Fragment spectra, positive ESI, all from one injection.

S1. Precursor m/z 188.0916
- {70.064, 22} "C4H8N+"
- {82.065, 31} "C5H8N+"
- {84.080, 31} "C5H10N+"
- {96.080, 19} "C6H10N+ (loss of C2H4O4)"
- {112.075, 31} "C6H10NO+ (loss of C2H4O3)"
- {116.070, 30} "C5H10NO2+ (loss of C3H4O2)"
- {122.096, 22}
- {124.112, 18}
- {126.090, 26} "C7H12NO+ (loss of CH2O3)"
- {128.070, 100} "C6H10NO2+ (loss of C2H4O2)"
- {140.107, 43}
- {142.086, 42} "C7H12NO2+ (loss of CH2O2)"
- {168.100, 42}
- {186.113, 29}
ID: Ion C8H14NO4+, likely [M+H]+ of C8H13NO4; structure open. Confidence 0.74. It comes off at 0.3 min.

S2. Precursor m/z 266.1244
- {101.059, 4} "C5H9O2+"
- {133.050, 5} "C6H5N4+"
- {137.060, 5} "C8H9O2+"
- {150.076, 100} "C6H8N5+"
- {151.060, 13} "C6H7N4O+"
- {151.077, 13}
- {153.040, 9} "C5H5N4O2+"
- {154.084, 4}
- {163.112, 5}
- {166.086, 7} "C9H12NO2+"
- {168.065, 15} "C8H10NO3+ (loss of C3H6N4)"
- {169.097, 6} "C8H13N2O2+ (loss of C3H3N3O)"
- {191.078, 5}
- {219.110, 7}
ID: Ion C11H16N5O3+, likely [M+H]+ of C11H15N5O3; structure open. A better scan would help confirm this. Confidence 0.91. It comes off at 0.6 min.

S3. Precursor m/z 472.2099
- {162.092, 14} "C10H12NO+"
- {180.102, 26} "C10H14NO2+"
- {208.096, 70} "C11H14NO3+"
- {209.100, 12}
- {265.119, 100} "C13H17N2O4+"
- {266.122, 10}
- {267.156, 9}
- {289.117, 17} "C15H17N2O4+"
- {291.134, 9}
- {315.130, 11}
- {333.145, 9}
- {436.184, 10} "C24H26N3O5+ (loss of 2 H2O)"
- {454.203, 9}
- {472.209, 19} "C24H30N3O7+ precursor"
ID: Ion formula probably C24H30N3O7+. A better scan would help confirm this. Confidence 0.87. It comes off at 3.0 min.

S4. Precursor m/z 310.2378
- {101.058, 6} "C5H9O2+"
- {122.095, 6} "C8H12N+"
- {135.117, 4} "C10H15+"
- {148.050, 4}
- {148.115, 4}
- {150.128, 5} "C10H16N+"
- {204.136, 5}
- {222.148, 22} "C13H20NO2+ (loss of C5H12O)"
- {237.169, 5}
- {250.181, 6} "C15H24NO2+ (loss of C3H8O)"
- {272.137, 4}
- {308.193, 7}
- {308.224, 17}
- {310.237, 100} "C18H32NO3+ precursor"
ID: Ion formula probably C18H32NO3+. Confidence 0.59. It comes off at 3.2 min.

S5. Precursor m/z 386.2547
- {79.054, 11} "C6H7+"
- {84.081, 10} "C5H10N+"
- {95.086, 17} "C7H11+"
- {100.076, 12} "C5H10NO+"
- {119.086, 11} "C9H11+"
- {131.084, 11} "C10H11+"
- {145.099, 10}
- {290.213, 19} "C18H28NO2+ (loss of C2H8O4)"
- {326.084, 11}
- {326.235, 100} "C18H32NO4+ (loss of C2H4O2)"
- {327.234, 24}
- {366.231, 12}
- {384.211, 13}
- {386.255, 37} "C20H36NO6+ precursor"
ID: Ion formula probably C20H36NO6+. Confidence 0.80. It comes off at 4.1 min.

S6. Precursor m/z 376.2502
- {107.083, 6}
- {109.102, 6} "C8H13+"
- {121.103, 7} "C9H13+"
- {123.117, 12} "C9H15+"
- {135.116, 8} "C10H15+"
- {147.115, 6} "C11H15+"
- {149.135, 6}
- {160.115, 6}
- {270.188, 7}
- {272.201, 38} "C18H26NO+"
- {274.211, 6}
- {290.215, 28}
- {291.217, 6}
- {376.251, 100} "C22H34NO4+ precursor"
ID: Ion formula probably C22H34NO4+. Confidence 0.68. It comes off at 4.4 min.

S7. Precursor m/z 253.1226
- {107.049, 47} "C7H7O+"
- {144.055, 16}
- {165.070, 19} "C13H9+ (loss of C4H8O2)"
- {167.085, 22} "C13H11+ (loss of C4H6O2)"
- {177.071, 19} "C14H9+ (loss of C3H8O2)"
- {181.065, 16} "C13H9O+ (loss of C4H8O)"
- {183.080, 40} "C13H11O+ (loss of C4H6O)"
- {193.066, 18} "C14H9O+ (loss of C3H8O)"
- {194.071, 27}
- {195.082, 72} "C14H11O+ (loss of C3H6O)"
- {197.061, 43} "C13H9O2+ (loss of C4H8)"
- {211.076, 99} "C14H11O2+ (loss of C3H6)"
- {212.084, 100}
- {213.084, 25}
ID: Ion formula probably C17H17O2+. Confidence 0.89. It comes off at 4.6 min.

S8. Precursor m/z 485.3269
- {105.069, 11} "C8H9+"
- {109.102, 13} "C8H13+"
- {133.104, 12}
- {135.118, 10} "C10H15+"
- {145.102, 16} "C11H13+"
- {147.116, 9} "C11H15+"
- {161.133, 11} "C12H17+"
- {173.132, 11} "C13H17+"
- {175.150, 12} "C13H19+"
- {189.163, 17} "C14H21+"
- {253.142, 100} "C14H21O4+"
- {254.149, 23}
- {305.129, 13}
- {483.257, 14}
ID: Ion formula probably C30H45O5+. Confidence 0.57. It comes off at 4.7 min.

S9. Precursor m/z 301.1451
- {91.054, 44} "C7H7+"
- {95.086, 26} "C7H11+"
- {107.050, 26} "C7H7O+"
- {109.100, 16} "C8H13+"
- {119.049, 100} "C8H7O+"
- {121.064, 74} "C8H9O+"
- {121.101, 19} "C9H13+"
- {147.081, 22} "C10H11O+"
- {161.096, 62} "C11H13O+"
- {167.086, 22} "C13H11+"
- {195.081, 36} "C14H11O+"
- {212.085, 83}
- {213.092, 81} "C14H13O2+ (loss of C4H8O2)"
- {255.139, 45} "C17H19O2+ (loss of CH2O2)"
ID: Ion formula probably C18H21O4+. Confidence 0.69. It comes off at 4.9 min.
Chance of each structure for C18H20O4 [M+H]+: 2-(4-hydroxyphenyl)-3-(3-propoxyphenyl)propanoic acid, CCCOc1cccc(CC(C(=O)O)c2ccc(O)cc2)c1: 0.07 | 2-(4-hydroxyphenyl)-3-(2-propoxyphenyl)propanoic acid, CCCOc1ccccc1CC(C(=O)O)c1ccc(O)cc1: 0.04 | 2-(3-hydroxyphenyl)-3-(2-propoxyphenyl)propanoic acid, CCCOc1ccccc1CC(C(=O)O)c1cccc(O)c1: 0.04 | not listed: 0.85

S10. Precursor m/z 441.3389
- {95.085, 38} "C7H11+"
- {109.101, 41} "C8H13+"
- {119.086, 87} "C9H11+"
- {121.102, 45} "C9H13+"
- {133.102, 40} "C10H13+"
- {135.118, 45} "C10H15+"
- {147.117, 48} "C11H15+"
- {149.132, 40} "C11H17+"
- {175.149, 51} "C13H19+"
- {177.164, 80} "C13H21+"
- {187.147, 50} "C14H19+"
- {189.165, 100} "C14H21+"
- {191.179, 42} "C14H23+"
- {203.181, 62} "C15H23+"
ID: Ion formula probably C29H45O3+. Another ion of the same compound would help confirm this. Confidence 0.78. It comes off at 5.7 min.

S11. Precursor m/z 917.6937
- {119.084, 8} "C9H11+"
- {175.148, 16} "C13H19+"
- {177.164, 100} "C13H21+"
- {178.170, 13}
- {189.165, 13} "C14H21+"
- {191.181, 11} "C14H23+"
- {203.180, 13} "C15H23+"
- {204.182, 6}
- {265.181, 9} "C16H25O3+"
- {360.260, 7}
- {395.335, 10}
- {441.339, 73} "C29H45O3+"
- {442.342, 20}
- {459.351, 12} "C29H47O4+"
ID: Ion formula probably C58H93O8+. A better scan would help confirm this. Confidence 0.77. It comes off at 5.7 min.

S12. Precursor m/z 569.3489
- {123.043, 8} "C7H7O2+"
- {126.999, 20} "C3H4NaO4+"
- {131.086, 7} "C10H11+"
- {145.101, 9} "C11H13+"
- {147.117, 9} "C11H15+"
- {149.129, 8}
- {181.087, 7} "C10H13O3+"
- {237.116, 10}
- {295.159, 9}
- {465.337, 86}
- {466.341, 32}
- {567.281, 10}
- {567.359, 14}
- {569.348, 100} "C32H50NaO7+ precursor"
ID: Ion formula probably C32H50NaO7+. A better scan would help confirm this. Confidence 0.72. It comes off at 5.8 min.

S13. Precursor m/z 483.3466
- {119.085, 9} "C9H11+"
- {130.051, 9}
- {135.117, 12} "C10H15+"
- {161.133, 9} "C12H17+"
- {171.116, 15} "C13H15+"
- {173.135, 12}
- {187.152, 10}
- {205.083, 11}
- {227.180, 15} "C17H23+"
- {233.153, 12}
- {299.261, 28} "C18H35O3+"
- {300.262, 11}
- {481.331, 69}
- {483.349, 100} "C29H48NaO4+ precursor"
ID: Ion formula probably C29H48NaO4+. Another ion of the same compound would help confirm this. Confidence 0.65. It comes off at 6.0 min.

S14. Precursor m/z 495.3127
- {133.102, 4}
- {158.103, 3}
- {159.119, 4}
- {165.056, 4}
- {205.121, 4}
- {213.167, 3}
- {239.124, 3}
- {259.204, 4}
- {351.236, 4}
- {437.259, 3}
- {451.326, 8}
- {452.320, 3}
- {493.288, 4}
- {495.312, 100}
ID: Ion formula C29H44NaO5+; adduct and structure open. Another ion of the same compound would help confirm this. It comes off at 6.2 min.

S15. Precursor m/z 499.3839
- {89.024, 35} "C3H5O3+"
- {109.102, 37} "C8H13+"
- {133.102, 33} "C10H13+"
- {135.118, 33} "C10H15+"
- {147.117, 39} "C11H15+"
- {161.133, 35} "C12H17+"
- {163.149, 32} "C12H19+"
- {175.149, 42} "C13H19+"
- {177.166, 34}
- {189.165, 45} "C14H21+"
- {203.181, 47} "C15H23+"
- {217.196, 39} "C16H25+"
- {496.282, 30}
- {497.284, 100}
ID: Ion formula C32H51O4+; adduct and structure open. Confidence 0.98. It comes off at 8.0 min.

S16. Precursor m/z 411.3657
- {95.085, 60} "C7H11+"
- {107.085, 54} "C8H11+"
- {109.101, 82} "C8H13+"
- {119.086, 50} "C9H11+"
- {121.102, 76} "C9H13+"
- {133.101, 100} "C10H13+"
- {147.117, 45} "C11H15+"
- {161.134, 51} "C12H17+"
- {175.150, 81} "C13H19+"
- {177.164, 46} "C13H21+"
- {189.165, 72} "C14H21+"
- {191.179, 47} "C14H23+"
- {201.165, 47} "C15H21+"
- {203.180, 72} "C15H23+"
ID: Ion formula probably C29H47O+. A better scan would help confirm this. Confidence 0.72. It comes off at 8.0 min.

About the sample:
Organism: Ceratotherium simum simum
Mass spectrometer: maXis
Preparation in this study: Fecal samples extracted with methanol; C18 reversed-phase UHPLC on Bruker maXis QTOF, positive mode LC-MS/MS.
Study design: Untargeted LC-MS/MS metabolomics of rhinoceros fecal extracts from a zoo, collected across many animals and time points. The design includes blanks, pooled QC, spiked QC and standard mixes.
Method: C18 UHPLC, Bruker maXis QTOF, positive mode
Extract: methanol
Material: feces
Title: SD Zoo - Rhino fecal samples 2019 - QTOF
